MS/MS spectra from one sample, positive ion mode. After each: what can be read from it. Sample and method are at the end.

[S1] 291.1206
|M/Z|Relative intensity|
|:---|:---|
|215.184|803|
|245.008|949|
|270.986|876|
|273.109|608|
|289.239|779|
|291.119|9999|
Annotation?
Ion formula C14H20NaO5+; adduct and structure open. Another ion of the same compound would help confirm this. Observed at 229 s.

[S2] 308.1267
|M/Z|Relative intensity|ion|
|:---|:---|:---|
|135.117|834|C10H15+ (loss of C7H4NNaO3)|
|179.050|394|C13H7O+ (loss of C4H12NNaO2)|
|189.160|336||
|289.177|394||
|308.126|9999|C17H19NNaO3+ (precursor)|
What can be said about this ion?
[M+Na]+ of C17H19NO3, probably Piperine, O=C(C=CC=Cc1ccc2c(c1)OCO2)N1CCCCC1. Class: Benzodioxoles. Another ion of the same compound would help confirm this. Observed at 234 s.

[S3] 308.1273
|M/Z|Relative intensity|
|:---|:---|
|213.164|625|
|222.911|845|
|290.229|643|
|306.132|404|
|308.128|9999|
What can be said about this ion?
Ion formula C17H19NNaO3+; adduct and structure open. Another ion of the same compound would help confirm this. Observed at 235 s.

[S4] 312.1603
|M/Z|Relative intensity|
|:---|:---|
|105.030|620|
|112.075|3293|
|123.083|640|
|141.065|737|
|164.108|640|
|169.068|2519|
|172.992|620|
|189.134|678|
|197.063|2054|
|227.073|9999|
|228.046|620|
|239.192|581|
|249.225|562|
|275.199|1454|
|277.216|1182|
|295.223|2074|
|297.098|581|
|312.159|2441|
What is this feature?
Ion formula probably C19H22NO3+. Observed at 251 s.

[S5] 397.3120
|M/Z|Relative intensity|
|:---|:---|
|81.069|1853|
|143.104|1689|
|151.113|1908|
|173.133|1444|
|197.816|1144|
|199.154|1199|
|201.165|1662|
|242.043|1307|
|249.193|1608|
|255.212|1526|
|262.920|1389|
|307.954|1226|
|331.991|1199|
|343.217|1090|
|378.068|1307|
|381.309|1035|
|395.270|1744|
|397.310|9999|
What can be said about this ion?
Ion formula probably C27H41O2+. A better scan would help confirm this. Observed at 257 s.

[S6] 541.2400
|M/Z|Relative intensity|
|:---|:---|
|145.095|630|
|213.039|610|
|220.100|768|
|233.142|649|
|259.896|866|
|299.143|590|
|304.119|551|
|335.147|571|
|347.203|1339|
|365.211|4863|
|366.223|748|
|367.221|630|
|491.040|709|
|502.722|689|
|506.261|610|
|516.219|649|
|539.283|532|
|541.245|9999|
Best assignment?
Ion formula probably C28H38NaO9+. Observed at 259 s.

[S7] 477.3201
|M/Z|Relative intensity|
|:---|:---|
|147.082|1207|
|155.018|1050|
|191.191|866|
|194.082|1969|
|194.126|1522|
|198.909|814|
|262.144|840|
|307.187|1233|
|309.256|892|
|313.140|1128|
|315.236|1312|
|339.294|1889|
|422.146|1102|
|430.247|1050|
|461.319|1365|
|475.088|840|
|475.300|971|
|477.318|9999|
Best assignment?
Ion formula probably C28H45O6+. Another ion of the same compound would help confirm this. Observed at 266 s.

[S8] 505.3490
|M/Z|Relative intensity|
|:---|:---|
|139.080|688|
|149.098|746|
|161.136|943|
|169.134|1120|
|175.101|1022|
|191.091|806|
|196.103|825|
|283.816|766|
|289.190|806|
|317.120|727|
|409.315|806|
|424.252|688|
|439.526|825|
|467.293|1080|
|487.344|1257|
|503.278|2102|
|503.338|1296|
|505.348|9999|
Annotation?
Ion formula probably C28H50NaO6+. A better scan would help confirm this. Observed at 268 s.

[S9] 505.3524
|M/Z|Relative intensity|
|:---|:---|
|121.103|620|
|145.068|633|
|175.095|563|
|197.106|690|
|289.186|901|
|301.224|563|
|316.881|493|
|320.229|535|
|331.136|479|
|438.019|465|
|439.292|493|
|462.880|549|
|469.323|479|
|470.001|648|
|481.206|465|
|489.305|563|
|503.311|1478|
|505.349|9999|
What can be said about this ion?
Ion formula probably C30H49O6+. Observed at 269 s.

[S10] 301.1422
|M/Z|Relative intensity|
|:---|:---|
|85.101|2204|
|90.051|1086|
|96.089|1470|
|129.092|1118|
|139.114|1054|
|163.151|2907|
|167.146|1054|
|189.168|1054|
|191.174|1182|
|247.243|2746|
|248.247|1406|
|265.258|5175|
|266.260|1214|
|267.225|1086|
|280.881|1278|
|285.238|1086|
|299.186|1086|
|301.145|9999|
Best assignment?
Ion formula probably C16H22NaO4+. A better scan would help confirm this. Some main peaks are unassigned, so the spectrum may be mixed. Observed at 280 s.

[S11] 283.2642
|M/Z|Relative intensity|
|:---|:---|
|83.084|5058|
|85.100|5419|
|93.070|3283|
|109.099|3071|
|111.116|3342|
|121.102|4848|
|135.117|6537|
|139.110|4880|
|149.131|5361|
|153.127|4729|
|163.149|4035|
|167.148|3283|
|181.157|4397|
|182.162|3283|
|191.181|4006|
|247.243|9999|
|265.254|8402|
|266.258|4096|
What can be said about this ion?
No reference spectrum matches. No confident formula. Neutral losses: H2O to 265.254, 2 H2O to 247.243. Low-mass fragments fit 111.116 C8H15+, 85.100 C6H13+, 83.084 C6H11+. Observed at 282 s.

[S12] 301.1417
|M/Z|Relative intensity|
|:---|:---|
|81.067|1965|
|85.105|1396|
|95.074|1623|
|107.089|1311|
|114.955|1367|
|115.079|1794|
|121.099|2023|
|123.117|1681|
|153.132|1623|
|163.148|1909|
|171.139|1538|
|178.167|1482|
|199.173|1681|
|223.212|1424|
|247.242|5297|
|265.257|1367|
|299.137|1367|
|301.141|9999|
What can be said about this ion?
Ion formula probably C16H22NaO4+. A better scan would help confirm this. Some main peaks are unassigned, so the spectrum may be mixed. Observed at 282 s.

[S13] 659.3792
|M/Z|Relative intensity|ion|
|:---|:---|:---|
|181.121|1081||
|199.020|1216||
|211.097|1418|C11H15O4+|
|265.190|1993||
|345.238|2027||
|359.164|1149||
|360.241|1284||
|379.273|1418|C19H39O7+|
|397.092|1081||
|413.038|1081||
|453.873|1081||
|483.340|9525|C29H48NaO4+ (loss of C6H8O6)|
|484.354|7533||
|540.365|1149||
|568.266|1182||
|603.134|1655||
|655.479|1791||
|659.373|9999|C35H56NaO10+ (precursor)|
Which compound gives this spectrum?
Ion formula probably C35H56NaO10+. A better scan would help confirm this. Observed at 283 s.

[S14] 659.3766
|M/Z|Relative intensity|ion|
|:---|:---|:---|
|86.100|853||
|235.795|756||
|301.159|698||
|341.159|678||
|345.241|756||
|346.962|698||
|357.194|814|C18H29O7+|
|380.351|698||
|423.140|737||
|483.344|9999|C29H48NaO4+ (loss of C6H8O6)|
|484.348|4670||
|491.100|698||
|503.113|678||
|530.143|717||
|611.188|659||
|621.224|659||
|657.461|1821||
|659.380|9940|C35H56NaO10+ (precursor)|
Identity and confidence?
Ion formula probably C35H56NaO10+. Observed at 283 s.

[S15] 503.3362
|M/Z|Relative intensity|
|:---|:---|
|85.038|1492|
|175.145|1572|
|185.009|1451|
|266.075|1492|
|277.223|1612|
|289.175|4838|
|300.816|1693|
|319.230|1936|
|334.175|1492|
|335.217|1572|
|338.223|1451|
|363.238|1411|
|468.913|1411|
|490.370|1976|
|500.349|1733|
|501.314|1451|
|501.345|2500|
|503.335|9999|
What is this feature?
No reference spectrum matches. No confident formula. Low-mass fragments fit 85.038 C3H5N2O+. Observed at 285 s.

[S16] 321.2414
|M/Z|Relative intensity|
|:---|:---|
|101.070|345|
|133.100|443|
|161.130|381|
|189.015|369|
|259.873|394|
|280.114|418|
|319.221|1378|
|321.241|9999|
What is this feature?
Ion formula C20H33O3+; adduct and structure open. A better scan would help confirm this. Observed at 285 s.

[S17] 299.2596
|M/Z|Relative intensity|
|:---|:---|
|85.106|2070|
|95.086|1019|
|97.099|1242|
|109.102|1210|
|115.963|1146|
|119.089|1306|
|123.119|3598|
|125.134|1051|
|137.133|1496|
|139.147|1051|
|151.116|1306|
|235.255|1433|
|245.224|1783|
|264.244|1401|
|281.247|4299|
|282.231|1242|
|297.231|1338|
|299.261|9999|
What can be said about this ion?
Ion formula probably C18H35O3+. Observed at 285 s.

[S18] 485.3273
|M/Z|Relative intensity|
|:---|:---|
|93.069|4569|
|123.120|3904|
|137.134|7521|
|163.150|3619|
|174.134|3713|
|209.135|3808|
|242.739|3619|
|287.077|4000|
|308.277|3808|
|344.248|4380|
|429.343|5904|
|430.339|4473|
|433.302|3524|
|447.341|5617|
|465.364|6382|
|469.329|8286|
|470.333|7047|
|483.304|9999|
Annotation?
Ion formula probably C28H46NaO5+. Another ion of the same compound would help confirm this. Observed at 286 s.

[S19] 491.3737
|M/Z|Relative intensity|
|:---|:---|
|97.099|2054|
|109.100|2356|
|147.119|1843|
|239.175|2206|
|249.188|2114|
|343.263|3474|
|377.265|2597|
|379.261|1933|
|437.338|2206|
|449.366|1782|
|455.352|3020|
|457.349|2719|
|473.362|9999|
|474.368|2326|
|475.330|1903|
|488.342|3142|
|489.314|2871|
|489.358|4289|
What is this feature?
Ion formula C30H51O5+; adduct and structure open. Observed at 288 s.

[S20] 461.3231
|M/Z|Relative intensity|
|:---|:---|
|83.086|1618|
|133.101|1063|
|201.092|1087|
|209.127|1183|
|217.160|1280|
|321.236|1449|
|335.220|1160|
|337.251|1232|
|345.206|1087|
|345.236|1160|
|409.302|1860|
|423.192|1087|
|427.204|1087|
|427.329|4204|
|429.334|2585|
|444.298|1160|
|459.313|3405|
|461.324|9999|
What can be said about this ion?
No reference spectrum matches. No confident formula. Neutral losses: NH3 to 444.298. Low-mass fragments fit 83.086 C6H11+. Observed at 289 s.

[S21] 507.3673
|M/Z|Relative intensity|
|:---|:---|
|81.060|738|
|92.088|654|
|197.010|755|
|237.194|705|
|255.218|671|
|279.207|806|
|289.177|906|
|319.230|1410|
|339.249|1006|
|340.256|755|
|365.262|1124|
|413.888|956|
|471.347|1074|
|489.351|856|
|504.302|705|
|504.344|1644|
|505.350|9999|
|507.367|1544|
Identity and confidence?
Ion formula probably C28H52NaO6+. A better scan would help confirm this. Observed at 290 s.

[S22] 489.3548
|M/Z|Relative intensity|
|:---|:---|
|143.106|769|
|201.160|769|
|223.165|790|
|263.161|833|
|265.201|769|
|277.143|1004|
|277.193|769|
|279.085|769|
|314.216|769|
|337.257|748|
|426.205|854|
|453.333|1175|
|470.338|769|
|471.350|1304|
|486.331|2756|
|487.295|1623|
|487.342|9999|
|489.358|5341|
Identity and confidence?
Ion formula probably C30H49O5+. A better scan would help confirm this. Observed at 290 s.

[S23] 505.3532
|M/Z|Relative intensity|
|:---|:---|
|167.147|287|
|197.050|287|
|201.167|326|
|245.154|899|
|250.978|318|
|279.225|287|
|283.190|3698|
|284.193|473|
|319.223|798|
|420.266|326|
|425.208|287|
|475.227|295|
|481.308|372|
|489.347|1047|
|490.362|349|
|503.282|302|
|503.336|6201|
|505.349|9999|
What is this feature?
Ion formula probably C28H50NaO6+. A better scan would help confirm this. Observed at 291 s.

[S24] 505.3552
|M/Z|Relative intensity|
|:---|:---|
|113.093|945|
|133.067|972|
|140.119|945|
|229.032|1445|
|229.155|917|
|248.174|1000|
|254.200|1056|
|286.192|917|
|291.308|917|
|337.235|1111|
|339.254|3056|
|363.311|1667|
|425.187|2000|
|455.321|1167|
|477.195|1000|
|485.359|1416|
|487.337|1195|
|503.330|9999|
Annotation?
Ion formula probably C28H50NaO6+. A better scan would help confirm this. Observed at 293 s.

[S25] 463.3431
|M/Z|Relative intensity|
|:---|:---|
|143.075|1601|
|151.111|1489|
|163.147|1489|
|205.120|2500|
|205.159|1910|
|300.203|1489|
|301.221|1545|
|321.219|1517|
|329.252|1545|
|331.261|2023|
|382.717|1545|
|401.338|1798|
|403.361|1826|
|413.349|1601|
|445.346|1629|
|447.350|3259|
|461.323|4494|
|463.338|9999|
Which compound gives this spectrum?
Ion formula probably C28H47O5+. Observed at 293 s.

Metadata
Sample origin: Homo sapiens
Acquired on: maXis
Preparation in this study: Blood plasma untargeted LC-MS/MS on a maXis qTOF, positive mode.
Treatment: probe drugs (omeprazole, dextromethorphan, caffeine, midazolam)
Time: 030 min after dosing
Method: LC-MS/MS positive mode maXis
Material: blood plasma
Clinical group: after antibiotics
Data set: INN - Drug Metabolism Blood
